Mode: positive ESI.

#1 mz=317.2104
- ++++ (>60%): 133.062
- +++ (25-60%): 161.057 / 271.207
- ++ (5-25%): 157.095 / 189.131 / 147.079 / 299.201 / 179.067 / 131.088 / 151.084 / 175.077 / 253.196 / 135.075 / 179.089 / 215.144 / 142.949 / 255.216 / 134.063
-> Best ion formula, uncertain: C20H29O3+. Some main peaks are unassigned, so the spectrum may be mixed. Retention time: 5.7 min.

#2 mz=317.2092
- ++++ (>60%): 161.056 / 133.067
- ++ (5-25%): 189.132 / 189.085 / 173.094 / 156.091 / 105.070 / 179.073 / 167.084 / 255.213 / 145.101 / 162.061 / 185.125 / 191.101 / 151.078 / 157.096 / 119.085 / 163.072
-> Best ion formula, uncertain: C20H29O3+. Some main peaks are unassigned, so the spectrum may be mixed. Retention time: 5.7 min.

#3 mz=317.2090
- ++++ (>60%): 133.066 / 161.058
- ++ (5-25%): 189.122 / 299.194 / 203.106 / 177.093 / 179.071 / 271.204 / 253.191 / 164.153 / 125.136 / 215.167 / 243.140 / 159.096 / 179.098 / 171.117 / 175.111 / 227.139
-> Ion C20H29O3+, likely [M+H]+ of C20H28O3; structure open. Retention time: 5.7 min.
Peak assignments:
133.066 C9H9O+
161.058 C10H9O2+
171.117 C13H15+
175.111 C12H15O+
179.071 C10H11O3+
203.106 C13H15O2+
243.140 C16H19O2+
271.204 C19H27O+

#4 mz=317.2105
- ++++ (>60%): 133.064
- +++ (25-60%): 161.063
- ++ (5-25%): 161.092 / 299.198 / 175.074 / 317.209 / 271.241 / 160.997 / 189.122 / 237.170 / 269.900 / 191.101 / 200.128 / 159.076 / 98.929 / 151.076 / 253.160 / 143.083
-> Ion C20H29O3+, likely [M+H]+ of C20H28O3; structure open. A better scan would help confirm this. Retention time: 5.7 min.
Peak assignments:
133.064 C9H9O+
151.076 C9H11O2+
175.074 C11H11O2+
253.160 C18H21O+
299.198 C20H27O2+
317.209 C20H29O3+ (precursor)

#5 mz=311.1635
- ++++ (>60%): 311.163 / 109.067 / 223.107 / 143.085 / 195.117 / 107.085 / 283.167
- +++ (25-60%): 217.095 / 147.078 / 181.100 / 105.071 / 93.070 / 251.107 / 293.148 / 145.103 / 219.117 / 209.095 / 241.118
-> Ion formula C20H23O3+; adduct and structure open. A better scan would help confirm this. Retention time: 5.8 min.
Peak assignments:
93.070 C7H9+
105.071 C8H9+
107.085 C8H11+
143.085 C11H11+
145.103 C11H13+
147.078 C10H11O+
181.100 C14H13+
195.117 C15H15+
209.095 C15H13O+
219.117 C17H15+
251.107 C17H15O2+
283.167 C19H23O2+
311.163 C20H23O3+ (precursor)

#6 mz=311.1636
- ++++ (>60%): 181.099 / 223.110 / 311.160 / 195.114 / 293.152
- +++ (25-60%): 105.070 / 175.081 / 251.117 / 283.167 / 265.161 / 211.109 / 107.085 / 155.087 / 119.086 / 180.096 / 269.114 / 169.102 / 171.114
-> Ion formula C20H23O3+; adduct and structure open. A better scan would help confirm this. Retention time: 5.8 min.
Peak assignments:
105.070 C8H9+
107.085 C8H11+
119.086 C9H11+
155.087 C12H11+
169.102 C13H13+
181.099 C14H13+
195.114 C15H15+
211.109 C15H15O+
223.110 C16H15O+
265.161 C19H21O+
269.114 C17H17O3+
283.167 C19H23O2+
293.152 C20H21O2+

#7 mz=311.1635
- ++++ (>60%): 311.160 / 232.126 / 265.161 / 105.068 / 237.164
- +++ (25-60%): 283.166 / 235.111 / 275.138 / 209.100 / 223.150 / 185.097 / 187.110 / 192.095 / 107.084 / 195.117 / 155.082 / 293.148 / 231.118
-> Ion formula C20H23O3+; adduct and structure open. A better scan would help confirm this. Retention time: 5.9 min.
Peak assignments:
105.068 C8H9+
107.084 C8H11+
185.097 C13H13O+
187.110 C13H15O+
195.117 C15H15+
223.150 C17H19+
231.118 C18H15+
235.111 C17H15O+
237.164 C18H21+
265.161 C19H21O+
283.166 C19H23O2+
311.160 C20H23O3+ (precursor)

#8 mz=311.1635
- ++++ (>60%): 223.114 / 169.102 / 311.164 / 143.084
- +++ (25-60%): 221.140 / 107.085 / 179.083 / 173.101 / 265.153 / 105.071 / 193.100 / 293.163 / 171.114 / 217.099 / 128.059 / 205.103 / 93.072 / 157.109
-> Ion formula C20H23O3+; adduct and structure open. A better scan would help confirm this. Retention time: 5.9 min.
Peak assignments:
105.071 C8H9+
107.085 C8H11+
143.084 C11H11+
169.102 C13H13+
179.083 C14H11+
193.100 C15H13+
205.103 C16H13+
217.099 C17H13+
223.114 C16H15O+
311.164 C20H23O3+ (precursor)

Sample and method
Organism: Euphorbia abdelkuri
Acquired on: Maxis II q-TOF
Preparation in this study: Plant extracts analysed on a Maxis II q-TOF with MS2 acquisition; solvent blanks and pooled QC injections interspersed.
Title: Various plant parts
Repository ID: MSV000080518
